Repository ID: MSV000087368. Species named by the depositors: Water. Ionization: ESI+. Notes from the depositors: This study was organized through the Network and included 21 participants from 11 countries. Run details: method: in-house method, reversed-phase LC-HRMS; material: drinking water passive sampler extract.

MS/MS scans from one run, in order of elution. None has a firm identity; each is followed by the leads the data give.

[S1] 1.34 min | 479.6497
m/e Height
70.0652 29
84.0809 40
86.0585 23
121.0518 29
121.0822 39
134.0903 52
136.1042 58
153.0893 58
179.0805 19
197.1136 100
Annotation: Fragments with one fitting formula: 84.0809 C5H10N+, 70.0652 C4H8N+. Possible markers: 84.0809 (lysine or pipecolate immonium), 70.0652 (proline immonium).

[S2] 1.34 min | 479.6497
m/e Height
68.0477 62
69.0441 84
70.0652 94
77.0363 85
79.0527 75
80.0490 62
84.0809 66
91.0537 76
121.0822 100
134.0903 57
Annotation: Fragments with one fitting formula: 84.0809 C5H10N+, 70.0652 C4H8N+. Possible markers: 84.0809 (lysine or pipecolate immonium), 70.0652 (proline immonium).

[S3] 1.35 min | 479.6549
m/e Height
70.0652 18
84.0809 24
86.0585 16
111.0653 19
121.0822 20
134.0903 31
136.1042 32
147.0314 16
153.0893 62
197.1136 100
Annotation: Fragments with one fitting formula: 84.0809 C5H10N+, 70.0652 C4H8N+. Possible markers: 84.0809 (lysine or pipecolate immonium), 70.0652 (proline immonium).

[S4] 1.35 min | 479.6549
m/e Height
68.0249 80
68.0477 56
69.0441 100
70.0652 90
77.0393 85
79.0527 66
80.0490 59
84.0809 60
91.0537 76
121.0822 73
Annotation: Fragments with one fitting formula: 84.0809 C5H10N+, 70.0652 C4H8N+. Possible markers: 84.0809 (lysine or pipecolate immonium), 70.0652 (proline immonium).

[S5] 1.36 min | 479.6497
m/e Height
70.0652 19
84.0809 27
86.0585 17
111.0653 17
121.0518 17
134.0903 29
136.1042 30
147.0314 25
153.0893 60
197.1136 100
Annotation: Fragments with one fitting formula: 84.0809 C5H10N+, 70.0652 C4H8N+. Possible markers: 84.0809 (lysine or pipecolate immonium), 70.0652 (proline immonium).

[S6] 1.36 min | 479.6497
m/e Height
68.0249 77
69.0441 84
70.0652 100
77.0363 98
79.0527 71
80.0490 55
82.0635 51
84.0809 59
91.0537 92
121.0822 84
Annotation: Fragments with one fitting formula: 84.0809 C5H10N+, 70.0652 C4H8N+. Possible markers: 84.0809 (lysine or pipecolate immonium), 70.0652 (proline immonium).

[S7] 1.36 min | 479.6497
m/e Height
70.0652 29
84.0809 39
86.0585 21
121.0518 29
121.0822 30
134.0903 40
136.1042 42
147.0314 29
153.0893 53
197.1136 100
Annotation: Fragments with one fitting formula: 84.0809 C5H10N+, 70.0652 C4H8N+. Possible markers: 84.0809 (lysine or pipecolate immonium), 70.0652 (proline immonium).

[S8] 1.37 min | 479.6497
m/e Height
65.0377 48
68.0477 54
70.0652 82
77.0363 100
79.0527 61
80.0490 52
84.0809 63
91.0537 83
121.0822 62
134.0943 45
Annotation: Fragments with one fitting formula: 84.0809 C5H10N+, 70.0652 C4H8N+. Possible markers: 84.0809 (lysine or pipecolate immonium), 70.0652 (proline immonium).
